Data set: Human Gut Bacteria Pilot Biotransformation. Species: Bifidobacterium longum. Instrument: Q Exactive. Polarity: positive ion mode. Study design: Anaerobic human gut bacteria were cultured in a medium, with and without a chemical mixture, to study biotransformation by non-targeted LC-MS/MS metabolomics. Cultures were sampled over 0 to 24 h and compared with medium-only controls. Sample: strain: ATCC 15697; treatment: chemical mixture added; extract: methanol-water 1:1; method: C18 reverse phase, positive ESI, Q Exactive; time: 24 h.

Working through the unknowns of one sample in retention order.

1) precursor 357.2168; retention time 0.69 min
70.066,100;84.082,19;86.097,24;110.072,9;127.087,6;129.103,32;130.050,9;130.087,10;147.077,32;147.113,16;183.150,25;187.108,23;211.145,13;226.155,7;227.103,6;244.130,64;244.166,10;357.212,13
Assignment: Small ions: 147.113 C6H15N2O2+, 147.077 C5H11N2O3+, 130.087 C6H12NO2+, 130.050 C5H8NO3+, 129.103 C6H13N2O+, 127.087 C6H11N2O+, 110.072 C5H8N3+, 86.097 C5H12N+, 84.082 C5H10N+. Often a marker: 86.097 (leucine or isoleucine immonium), 84.082 (lysine or pipecolate immonium); isomers are possible. Formula: undetermined. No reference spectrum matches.

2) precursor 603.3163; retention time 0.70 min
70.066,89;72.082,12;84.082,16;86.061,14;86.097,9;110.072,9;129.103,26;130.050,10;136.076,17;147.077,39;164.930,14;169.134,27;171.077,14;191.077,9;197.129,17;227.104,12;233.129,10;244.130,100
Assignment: Likely CC(C)C(N)C(=O)N1CCCC1C(=O)NC(Cc1ccc(O)cc1)C(=O)N1CCCC1C(=O)NC(CCC(N)=O)C(=O)O or a close isomer (C29H42N6O8, [M+H]+). Class: Polypeptides. (p = 0.74).
Ranked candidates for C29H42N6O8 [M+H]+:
- CC(C)C(N)C(=O)N1CCCC1C(=O)NC(Cc1ccc(O)cc1)C(=O)N1CCCC1C(=O)NC(CCC(N)=O)C(=O)O (0.74)
- not listed (0.26)
Fragment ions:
- 70.066: C4H8N+
- 72.082: C4H10N+
- 84.082: C5H10N+
- 86.061: C4H8NO+
- 86.097: C5H12N+
- 110.072: C5H8N3+
- 129.103: C6H13N2O+
- 130.050: C5H8NO3+
- 136.076: C8H10NO+
- 147.077: C5H11N2O3+
- 169.134: C9H17N2O+
- 171.077: C7H11N2O3+
- 197.129: C10H17N2O2+
- 233.129: C13H17N2O2+
- 244.130: C10H18N3O4+

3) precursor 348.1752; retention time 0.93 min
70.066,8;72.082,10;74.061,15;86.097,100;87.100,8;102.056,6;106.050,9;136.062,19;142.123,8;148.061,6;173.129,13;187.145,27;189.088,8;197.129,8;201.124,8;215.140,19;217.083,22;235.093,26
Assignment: Small ions: 173.129 C8H17N2O2+, 148.061 C5H10NO4+, 142.123 C8H16NO+, 136.062 C5H6N5+, 106.050 C3H8NO3+, 102.056 C4H8NO2+, 86.097 C5H12N+. Often a marker: 136.062 (protonated adenine), 86.097 (leucine or isoleucine immonium); isomers are possible. Formula: undetermined. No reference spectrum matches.

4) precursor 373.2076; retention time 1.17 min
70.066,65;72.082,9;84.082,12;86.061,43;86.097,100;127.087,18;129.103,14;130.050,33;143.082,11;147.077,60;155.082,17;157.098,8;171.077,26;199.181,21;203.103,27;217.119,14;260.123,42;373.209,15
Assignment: C16H29N4O6+; most likely C16H28N4O6 as [M+H]+. No structure assigned. (p = 0.72).
Fragment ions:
- 70.066: C4H8N+
- 72.082: C4H10N+
- 84.082: C5H10N+
- 86.061: C4H8NO+
- 86.097: C5H12N+
- 127.087: C6H11N2O+
- 129.103: C6H13N2O+
- 130.050: C5H8NO3+
- 143.082: C6H11N2O2+
- 147.077: C5H11N2O3+
- 155.082: C7H11N2O2+
- 157.098: C7H13N2O2+
- 171.077: C7H11N2O3+
- 199.181: C11H23N2O+
- 203.103: C8H15N2O4+
- 217.119: C9H17N2O4+
- 373.209: C16H29N4O6+ precursor

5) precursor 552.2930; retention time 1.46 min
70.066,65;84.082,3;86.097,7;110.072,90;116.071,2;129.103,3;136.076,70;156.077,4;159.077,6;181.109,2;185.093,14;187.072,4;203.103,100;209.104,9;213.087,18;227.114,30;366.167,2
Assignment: Small ions: 159.077 C6H11N2O3+, 136.076 C8H10NO+, 110.072 C5H8N3+, 86.097 C5H12N+. Often a marker: 136.076 (tyrosine immonium), 110.072 (histidine immonium); isomers are possible. Formula: undetermined. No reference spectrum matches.

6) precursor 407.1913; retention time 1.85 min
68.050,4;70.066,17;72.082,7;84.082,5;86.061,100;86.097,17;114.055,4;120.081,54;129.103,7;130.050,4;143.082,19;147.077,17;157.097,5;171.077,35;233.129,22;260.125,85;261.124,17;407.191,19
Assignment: Small ions: 171.077 C7H11N2O3+, 147.077 C5H11N2O3+, 143.082 C6H11N2O2+, 129.103 C6H13N2O+, 120.081 C8H10N+, 86.097 C5H12N+, 86.061 C4H8NO+. Often a marker: 120.081 (phenylalanine immonium), 86.097 (leucine or isoleucine immonium); isomers are possible. Formula: undetermined. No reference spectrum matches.

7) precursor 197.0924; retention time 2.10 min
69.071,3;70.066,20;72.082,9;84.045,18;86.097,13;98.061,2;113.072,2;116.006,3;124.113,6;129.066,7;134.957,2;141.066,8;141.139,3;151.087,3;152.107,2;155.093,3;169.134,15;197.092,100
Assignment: Best ion formula, uncertain: C9H13N2O3+. (p = 0.89).
Fragment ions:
- 69.071: C5H9+
- 70.066: C4H8N+
- 72.082: C4H10N+
- 84.045: C4H6NO+
- 98.061: C5H8NO+
- 113.072: C5H9N2O+
- 129.066: C5H9N2O2+
- 141.066: C6H9N2O2+
- 151.087: C8H11N2O+
- 197.092: C9H13N2O3+ precursor

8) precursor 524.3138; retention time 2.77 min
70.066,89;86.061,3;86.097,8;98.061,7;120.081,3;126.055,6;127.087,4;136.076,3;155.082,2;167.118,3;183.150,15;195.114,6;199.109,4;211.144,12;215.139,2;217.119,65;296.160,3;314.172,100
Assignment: Small ions: 126.055 C6H8NO2+, 98.061 C5H8NO+. Formula: undetermined. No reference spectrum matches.

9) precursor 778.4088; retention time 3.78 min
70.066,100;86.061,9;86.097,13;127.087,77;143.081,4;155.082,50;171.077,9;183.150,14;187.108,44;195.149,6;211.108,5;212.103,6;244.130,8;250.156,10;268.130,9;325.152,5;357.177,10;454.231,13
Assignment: C35H56N9O11+; most likely C35H55N9O11 as [M+H]+. No structure assigned. Class: Polypeptides. (p = 0.89).
Ranked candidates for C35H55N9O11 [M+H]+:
- CC(C)CC(NC(=O)C1CCCN1C(=O)CN)C(=O)NCC(=O)N1CCCC1C(=O)N1CC(O)CC1C(=O)NCC(=O)N1CCCC1C(=O)NC(C)C(=O)O (in silico) (0.11)
- not listed (0.89)
Fragment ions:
- 70.066: C4H8N+
- 86.061: C4H8NO+
- 86.097: C5H12N+
- 127.087: C6H11N2O+
- 155.082: C7H11N2O2+
- 171.077: C7H11N2O3+
- 183.150: C10H19N2O+
- 187.108: C8H15N2O3+
- 195.149: C11H19N2O+
- 211.108: C10H15N2O3+
- 212.103: C9H14N3O3+
- 244.130: C10H18N3O4+
- 250.156: C13H20N3O2+
- 268.130: C12H18N3O4+
- 325.152: C14H21N4O5+
- 357.177: C14H29O10+

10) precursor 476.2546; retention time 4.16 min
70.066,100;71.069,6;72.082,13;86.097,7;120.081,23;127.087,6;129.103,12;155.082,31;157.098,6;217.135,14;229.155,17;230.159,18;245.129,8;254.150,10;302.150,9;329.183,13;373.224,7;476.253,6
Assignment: Small ions: 157.098 C7H13N2O2+, 155.082 C7H11N2O2+, 129.103 C6H13N2O+, 127.087 C6H11N2O+, 120.081 C8H10N+, 86.097 C5H12N+. Often a marker: 120.081 (phenylalanine immonium); isomers are possible. Formula: undetermined. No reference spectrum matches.

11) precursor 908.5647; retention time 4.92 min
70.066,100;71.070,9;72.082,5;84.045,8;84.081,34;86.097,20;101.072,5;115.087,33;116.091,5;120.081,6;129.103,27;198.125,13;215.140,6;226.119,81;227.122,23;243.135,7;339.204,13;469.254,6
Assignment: Small ions: 129.103 C6H13N2O+, 120.081 C8H10N+, 115.087 C5H11N2O+, 101.072 C4H9N2O+, 84.081 C5H10N+. Often a marker: 84.081 (lysine or pipecolate immonium); isomers are possible. Formula: undetermined. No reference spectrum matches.

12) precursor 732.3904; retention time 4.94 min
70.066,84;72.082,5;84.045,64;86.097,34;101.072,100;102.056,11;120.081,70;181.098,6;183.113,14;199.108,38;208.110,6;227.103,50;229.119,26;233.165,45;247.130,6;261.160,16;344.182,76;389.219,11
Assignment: Tentatively CC(C)CC(NC(=O)C(NC(=O)C1CCCN1C(=O)C(N)CCC(=O)O)C(C)C)C(=O)NCC(=O)N1CCCC1C(=O)NC(C(=O)O)C(C)C or a related isomer (C33H55N7O10, [M+Na]+). This ion alone may not settle the call. (p = 0.63).
Fragment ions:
- 70.066: C4H8N+
- 72.082: C4H10N+
- 84.045: C4H6NO+
- 86.097: C5H12N+
- 101.072: C4H9N2O+
- 102.056: C4H8NO2+
- 120.081: C8H10N+
- 181.098: C9H13N2O2+
- 183.113: C9H15N2O2+
- 199.108: C9H15N2O3+
- 233.165: C14H21N2O+
- 261.160: C15H21N2O2+

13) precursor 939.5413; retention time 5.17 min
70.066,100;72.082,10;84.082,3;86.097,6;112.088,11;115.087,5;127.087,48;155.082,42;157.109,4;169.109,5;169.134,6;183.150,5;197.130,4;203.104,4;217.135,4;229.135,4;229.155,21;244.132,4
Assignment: Best ion formula, uncertain: C45H71N12O10+. (p = 0.61).
Fragment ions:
- 70.066: C4H8N+
- 72.082: C4H10N+
- 86.097: C5H12N+
- 112.088: C5H10N3+
- 115.087: C5H11N2O+
- 127.087: C6H11N2O+
- 155.082: C7H11N2O2+
- 157.109: C6H13N4O+
- 169.109: C7H13N4O+
- 169.134: C9H17N2O+
- 183.150: C10H19N2O+
- 197.130: C10H17N2O2+
- 229.155: C11H21N2O3+

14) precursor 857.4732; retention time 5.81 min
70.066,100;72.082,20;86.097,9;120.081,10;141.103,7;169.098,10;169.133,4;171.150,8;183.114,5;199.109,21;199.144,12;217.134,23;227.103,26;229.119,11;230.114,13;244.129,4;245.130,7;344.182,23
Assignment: Small ions: 171.150 C9H19N2O+, 169.098 C8H13N2O2+, 141.103 C7H13N2O+, 120.081 C8H10N+. Formula: undetermined. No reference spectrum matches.

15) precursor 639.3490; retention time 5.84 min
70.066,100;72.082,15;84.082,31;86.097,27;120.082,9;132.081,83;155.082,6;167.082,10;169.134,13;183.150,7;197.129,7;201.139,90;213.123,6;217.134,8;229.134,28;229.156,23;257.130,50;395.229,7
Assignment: C33H47N6O7+; most likely C33H46N6O7 as [M+H]+. No structure assigned. (p = 0.90).
Fragment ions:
- 70.066: C4H8N+
- 72.082: C4H10N+
- 84.082: C5H10N+
- 86.097: C5H12N+
- 120.082: C8H10N+
- 132.081: C9H10N+
- 155.082: C7H11N2O2+
- 167.082: C8H11N2O2+
- 169.134: C9H17N2O+
- 183.150: C10H19N2O+
- 197.129: C10H17N2O2+
- 201.139: C13H17N2+
- 217.134: C13H17N2O+
- 229.134: C14H17N2O+
- 229.156: C11H21N2O3+
- 257.130: C15H17N2O2+
- 395.229: C19H31N4O5+

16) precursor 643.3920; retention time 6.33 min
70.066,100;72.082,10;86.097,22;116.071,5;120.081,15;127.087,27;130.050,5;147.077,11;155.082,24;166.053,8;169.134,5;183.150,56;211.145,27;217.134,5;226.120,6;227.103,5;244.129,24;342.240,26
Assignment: Small ions: 155.082 C7H11N2O2+, 147.077 C5H11N2O3+, 130.050 C5H8NO3+, 127.087 C6H11N2O+, 120.081 C8H10N+, 116.071 C5H10NO2+, 86.097 C5H12N+. Often a marker: 120.081 (phenylalanine immonium), 86.097 (leucine or isoleucine immonium); isomers are possible. Formula: undetermined. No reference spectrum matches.

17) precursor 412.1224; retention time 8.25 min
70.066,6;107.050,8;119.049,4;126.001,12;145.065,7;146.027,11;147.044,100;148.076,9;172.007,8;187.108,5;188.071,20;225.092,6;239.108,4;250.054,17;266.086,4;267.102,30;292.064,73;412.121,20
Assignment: C22H22NO5S+; most likely C22H21NO5S as [M+H]+. No structure assigned. (p = 0.72).
Fragment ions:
- 70.066: C4H8N+
- 107.050: C7H7O+
- 119.049: C8H7O+
- 126.001: C5H4NOS+
- 145.065: C10H9O+
- 146.027: C5H8NO2S+
- 147.044: C9H7O2+
- 148.076: C9H10NO+
- 172.007: C6H6NO3S+
- 188.071: C11H10NO2+
- 225.092: C15H13O2+
- 250.054: C12H12NO3S+
- 266.086: C13H16NO3S+
- 267.102: C17H15O3+
- 292.064: C14H14NO4S+
- 412.121: C22H22NO5S+ precursor

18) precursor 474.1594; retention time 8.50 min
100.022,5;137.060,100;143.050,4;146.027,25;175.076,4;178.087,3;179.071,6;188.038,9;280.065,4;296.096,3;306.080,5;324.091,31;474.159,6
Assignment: Candidate ion formulas, none certain: C24H28NO7S+, score 0.80. If C24H28NO7S+: fragment formulas: 324.091 C15H18NO5S+, 306.080 C15H16NO4S+, 280.065 C13H14NO4S+, 188.038 C7H10NO3S+, 179.071 C10H11O3+, 175.076 C11H11O2+, 146.027 C5H8NO2S+, 137.060 C8H9O2+, 100.022 C4H6NS+. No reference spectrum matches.
